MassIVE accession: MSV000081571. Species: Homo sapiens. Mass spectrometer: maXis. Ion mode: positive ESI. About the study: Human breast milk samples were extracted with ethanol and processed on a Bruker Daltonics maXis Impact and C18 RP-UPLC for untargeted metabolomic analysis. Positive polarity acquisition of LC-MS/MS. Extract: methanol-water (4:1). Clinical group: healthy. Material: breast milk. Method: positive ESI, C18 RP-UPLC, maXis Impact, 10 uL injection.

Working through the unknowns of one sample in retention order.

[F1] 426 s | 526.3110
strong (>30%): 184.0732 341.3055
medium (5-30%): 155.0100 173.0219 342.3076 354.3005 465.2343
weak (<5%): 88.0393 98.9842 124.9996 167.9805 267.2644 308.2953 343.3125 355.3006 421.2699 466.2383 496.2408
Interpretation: A weak lead: LPS 18:0, C24H48NO9P, [M+H]+. Estimated probability 0.56.
Peaks:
  155.0100 = C3H8O5P+
  173.0219 = C3H10O6P+
  184.0732 = C5H15NO4P+
  341.3055 = C21H41O3+
  354.3005 = C21H40NO3+

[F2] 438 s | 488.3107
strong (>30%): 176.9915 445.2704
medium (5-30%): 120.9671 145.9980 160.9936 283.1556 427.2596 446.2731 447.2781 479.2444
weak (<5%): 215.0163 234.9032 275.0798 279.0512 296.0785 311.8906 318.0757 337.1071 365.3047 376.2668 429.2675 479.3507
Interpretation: A weak lead: LPE O-18:1, C23H48NO6P, [M+Na]+. This scan alone may not settle the call. Estimated probability 0.61.
Peaks:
  145.9980 = C2H6NNaO3P+
  365.3047 = C21H42NaO3+
  427.2596 = C21H41NaO5P+
  445.2704 = C21H43NaO6P+

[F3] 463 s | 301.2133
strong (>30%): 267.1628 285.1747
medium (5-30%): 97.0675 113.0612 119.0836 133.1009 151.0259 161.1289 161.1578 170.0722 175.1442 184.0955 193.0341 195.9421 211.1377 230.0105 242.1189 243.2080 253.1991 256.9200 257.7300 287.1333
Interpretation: Ion formula probably C18H30NaO2+. This scan alone may not settle the call. Much of the strong signal is not assigned to this ion.

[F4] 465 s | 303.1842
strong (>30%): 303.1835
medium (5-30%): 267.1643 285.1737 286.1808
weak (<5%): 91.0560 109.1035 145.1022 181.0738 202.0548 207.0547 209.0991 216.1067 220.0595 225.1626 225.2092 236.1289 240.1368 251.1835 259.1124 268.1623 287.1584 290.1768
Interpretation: Neutral losses: H2O to 285.1737, 2 H2O to 267.1643. Fragments with one fitting formula: 145.1022 C11H13+.

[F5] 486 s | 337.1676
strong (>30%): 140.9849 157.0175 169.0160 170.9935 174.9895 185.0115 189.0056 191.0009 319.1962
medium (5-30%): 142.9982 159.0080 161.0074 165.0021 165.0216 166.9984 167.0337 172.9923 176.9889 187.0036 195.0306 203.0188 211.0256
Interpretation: Likely metal adduct ion. Estimated probability 0.71.

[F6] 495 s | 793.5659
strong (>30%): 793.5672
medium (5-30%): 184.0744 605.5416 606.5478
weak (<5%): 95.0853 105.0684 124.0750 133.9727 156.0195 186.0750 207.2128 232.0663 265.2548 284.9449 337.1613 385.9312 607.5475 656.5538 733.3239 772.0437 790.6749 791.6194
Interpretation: Fragments with one fitting formula: 95.0853 C7H11+.

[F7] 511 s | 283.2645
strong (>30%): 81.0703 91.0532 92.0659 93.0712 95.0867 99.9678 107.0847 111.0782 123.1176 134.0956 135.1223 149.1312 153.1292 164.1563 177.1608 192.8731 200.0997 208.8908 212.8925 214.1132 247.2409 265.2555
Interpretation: The ion is C18H35O2+. This scan alone may not settle the call. Much of the strong signal is not assigned to this ion.

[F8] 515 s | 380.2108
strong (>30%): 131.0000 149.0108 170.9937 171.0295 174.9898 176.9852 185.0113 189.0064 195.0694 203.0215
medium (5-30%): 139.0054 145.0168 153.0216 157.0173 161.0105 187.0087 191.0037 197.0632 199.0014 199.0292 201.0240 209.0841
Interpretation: Likely metal adduct ion. Estimated probability 0.60.

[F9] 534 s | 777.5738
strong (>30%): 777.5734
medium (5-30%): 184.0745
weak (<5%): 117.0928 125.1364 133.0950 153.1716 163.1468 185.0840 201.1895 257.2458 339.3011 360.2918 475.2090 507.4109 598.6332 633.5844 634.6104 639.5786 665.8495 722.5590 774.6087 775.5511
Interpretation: Ion formula probably C41H82N2O9P+.
Peaks:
  184.0745 = C5H15NO4P+
  339.3011 = C20H39N2O2+
  360.2918 = C23H38NO2+
  777.5734 = C41H82N2O9P+ precursor

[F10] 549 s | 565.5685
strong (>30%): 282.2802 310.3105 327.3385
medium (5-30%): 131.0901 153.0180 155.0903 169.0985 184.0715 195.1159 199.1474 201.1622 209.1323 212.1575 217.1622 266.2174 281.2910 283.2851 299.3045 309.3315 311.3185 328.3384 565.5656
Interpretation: [M+H]+ of C36H72N2O2; a weak lead is N-[2-(hexadecanoylamino)ethyl]octadecanamide, CCCCCCCCCCCCCCCCCC(=O)NCCNC(=O)CCCCCCCCCCCCCCC or something close to it. Estimated probability 0.70.
Peaks:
  199.1474 = C15H19+
  282.2802 = C18H36NO+
  310.3105 = C20H40NO+
  327.3385 = C20H43N2O+
  565.5656 = C36H73N2O2+ precursor
Candidates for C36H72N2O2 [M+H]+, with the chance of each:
  70% N-[2-(hexadecanoylamino)ethyl]octadecanamide, CCCCCCCCCCCCCCCCCC(=O)NCCNC(=O)CCCCCCCCCCCCCCC
  30% none of these

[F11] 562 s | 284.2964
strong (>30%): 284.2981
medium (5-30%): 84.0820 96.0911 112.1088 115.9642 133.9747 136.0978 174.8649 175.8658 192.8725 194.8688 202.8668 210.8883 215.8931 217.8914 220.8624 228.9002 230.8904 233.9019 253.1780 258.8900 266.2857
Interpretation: Neutral losses: H2O to 266.2857.

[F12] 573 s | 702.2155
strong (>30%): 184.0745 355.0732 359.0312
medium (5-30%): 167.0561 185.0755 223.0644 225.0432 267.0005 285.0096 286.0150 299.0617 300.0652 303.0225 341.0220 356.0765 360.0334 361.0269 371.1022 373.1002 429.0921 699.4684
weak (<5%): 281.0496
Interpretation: Likely siloxane background ion. Estimated probability 0.95.

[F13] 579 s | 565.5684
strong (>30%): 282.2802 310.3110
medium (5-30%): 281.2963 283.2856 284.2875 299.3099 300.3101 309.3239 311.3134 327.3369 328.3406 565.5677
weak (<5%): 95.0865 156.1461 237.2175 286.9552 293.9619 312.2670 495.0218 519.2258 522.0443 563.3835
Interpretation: [M+H]+ of C36H72N2O2; probably N-[2-(hexadecanoylamino)ethyl]octadecanamide, CCCCCCCCCCCCCCCCCC(=O)NCCNC(=O)CCCCCCCCCCCCCCC or a near isomer. This scan alone may not settle the call. Estimated probability 0.70.
Peaks:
  281.2963 = C18H37N2+
  282.2802 = C18H36NO+
  310.3110 = C20H40NO+
  327.3369 = C20H43N2O+
  565.5677 = C36H73N2O2+ precursor
Candidates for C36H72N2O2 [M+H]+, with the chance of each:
  70% N-[2-(hexadecanoylamino)ethyl]octadecanamide, CCCCCCCCCCCCCCCCCC(=O)NCCNC(=O)CCCCCCCCCCCCCCC
  30% none of these

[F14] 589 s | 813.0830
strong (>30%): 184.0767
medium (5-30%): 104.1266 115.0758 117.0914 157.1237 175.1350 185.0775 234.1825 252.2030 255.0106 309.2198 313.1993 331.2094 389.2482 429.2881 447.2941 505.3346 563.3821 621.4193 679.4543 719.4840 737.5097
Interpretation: Fragments with one fitting formula: 117.0914 C6H13O2+, 115.0758 C6H11O2+.

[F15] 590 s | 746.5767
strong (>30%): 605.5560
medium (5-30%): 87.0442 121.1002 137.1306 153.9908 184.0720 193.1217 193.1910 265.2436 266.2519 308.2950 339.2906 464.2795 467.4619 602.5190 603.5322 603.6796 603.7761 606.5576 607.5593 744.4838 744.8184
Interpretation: Neutral losses: C2H8NO4P to 605.5560. Fragments with one fitting formula: 87.0442 C4H7O2+.

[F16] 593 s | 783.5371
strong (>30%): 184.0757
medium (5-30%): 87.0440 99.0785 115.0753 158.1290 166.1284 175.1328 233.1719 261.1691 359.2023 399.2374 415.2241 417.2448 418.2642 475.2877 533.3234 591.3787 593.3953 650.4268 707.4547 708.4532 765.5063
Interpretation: Fragments with one fitting formula: 158.1290 C7H16N3O+, 87.0440 C4H7O2+.

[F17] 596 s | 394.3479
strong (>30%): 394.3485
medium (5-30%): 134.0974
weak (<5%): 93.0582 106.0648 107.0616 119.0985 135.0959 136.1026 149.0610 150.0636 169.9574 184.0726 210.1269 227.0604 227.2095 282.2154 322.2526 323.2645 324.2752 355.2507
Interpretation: C28H44N+; most likely C28H43N as [M+H]+. No structure assigned. This scan alone may not settle the call. Estimated probability 0.76.
Peaks:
  106.0648 = C7H8N+
  134.0974 = C9H12N+
  322.2526 = C23H32N+
  394.3485 = C28H44N+ precursor
Candidates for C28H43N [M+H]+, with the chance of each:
  30% DODPA, CC(C)(C)CC(C)(C)c1ccc(Nc2ccc(C(C)(C)CC(C)(C)C)cc2)cc1
  11% CCCCCC(C)(C)c1ccc(Nc2ccc(C(C)(C)CCCCC)cc2)cc1
  4% CCC(C)(C)C(C)(C)c1ccc(Nc2ccc(C(C)(C)C(C)(C)CC)cc2)cc1
  55% none of these

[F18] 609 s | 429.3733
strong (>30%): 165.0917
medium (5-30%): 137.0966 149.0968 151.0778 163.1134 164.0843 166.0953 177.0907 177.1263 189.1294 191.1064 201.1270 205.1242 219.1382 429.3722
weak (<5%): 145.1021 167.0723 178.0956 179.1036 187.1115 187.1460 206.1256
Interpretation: Ion formula probably C29H49O2+. Estimated probability 0.58.
Peaks:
  137.0966 = C9H13O+
  149.0968 = C10H13O+
  165.0917 = C10H13O2+
  177.0907 = C11H13O2+
  187.1115 = C13H15O+
  191.1064 = C12H15O2+
  201.1270 = C14H17O+
  219.1382 = C14H19O2+
  429.3722 = C29H49O2+ precursor
Candidates, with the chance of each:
  30% Cc1c(C)c2c(c(C)c1O)C=CC(C)(CCCC(C)CCCC(C)CCCC(C)C)O2 as [M+H]+
  7% Tocopherylquinone, CC1=C(C)C(=O)C(CCC(C)(O)CCCC(C)CCCC(C)CCCC(C)C)=C(C)C1=O as [M+H-H2O]+
  63% none of these

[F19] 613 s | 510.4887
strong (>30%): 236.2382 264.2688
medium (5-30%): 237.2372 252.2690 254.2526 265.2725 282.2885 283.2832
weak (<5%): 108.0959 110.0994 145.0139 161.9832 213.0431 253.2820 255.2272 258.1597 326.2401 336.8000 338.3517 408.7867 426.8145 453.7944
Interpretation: Likely the lipid Cer 32:1;O2 (C32H63NO3, [M+H]+). Estimated probability 0.76.
Peaks:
  236.2382 = C16H30N+
  252.2690 = C17H34N+
  264.2688 = C18H34N+

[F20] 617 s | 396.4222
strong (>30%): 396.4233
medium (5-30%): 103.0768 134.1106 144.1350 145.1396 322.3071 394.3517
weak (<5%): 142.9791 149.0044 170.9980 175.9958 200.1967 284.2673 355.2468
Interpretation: Ion formula probably C26H54NO+. This scan alone may not settle the call.

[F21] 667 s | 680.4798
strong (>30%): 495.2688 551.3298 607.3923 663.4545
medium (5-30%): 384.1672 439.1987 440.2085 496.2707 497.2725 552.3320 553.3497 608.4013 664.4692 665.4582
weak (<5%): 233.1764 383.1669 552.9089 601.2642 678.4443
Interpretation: [M+NH4]+ of C42H63O4P, probably Tris(2,4-di-tert-butylphenyl)phosphate, CC(C)(C)c1ccc(OP(=O)(Oc2ccc(C(C)(C)C)cc2C(C)(C)C)Oc2ccc(C(C)(C)C)cc2C(C)(C)C)c(C(C)(C)C)c1. Estimated probability 0.80.
Peaks:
  495.2688 = C30H40O4P+
  551.3298 = C34H48O4P+
  607.3923 = C38H56O4P+
  608.4013 = C38H57O4P+•
  663.4545 = C42H64O4P+
Candidates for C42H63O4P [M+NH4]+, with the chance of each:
  80% Tris(2,4-di-tert-butylphenyl)phosphate, CC(C)(C)c1ccc(OP(=O)(Oc2ccc(C(C)(C)C)cc2C(C)(C)C)Oc2ccc(C(C)(C)C)cc2C(C)(C)C)c(C(C)(C)C)c1
  20% none of these

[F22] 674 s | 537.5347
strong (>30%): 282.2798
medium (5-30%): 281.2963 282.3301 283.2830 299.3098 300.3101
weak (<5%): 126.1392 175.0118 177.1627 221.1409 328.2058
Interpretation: [M+H]+ of C34H68N2O2; a weak lead is N-[2-(hexadecanoylamino)ethyl]hexadecanamide, CCCCCCCCCCCCCCCC(=O)NCCNC(=O)CCCCCCCCCCCCCCC or something close to it. Estimated probability 0.67.
Peaks:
  281.2963 = C18H37N2+
  282.2798 = C18H36NO+
Candidates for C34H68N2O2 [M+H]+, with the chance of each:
  67% N-[2-(hexadecanoylamino)ethyl]hexadecanamide, CCCCCCCCCCCCCCCC(=O)NCCNC(=O)CCCCCCCCCCCCCCC
  33% none of these
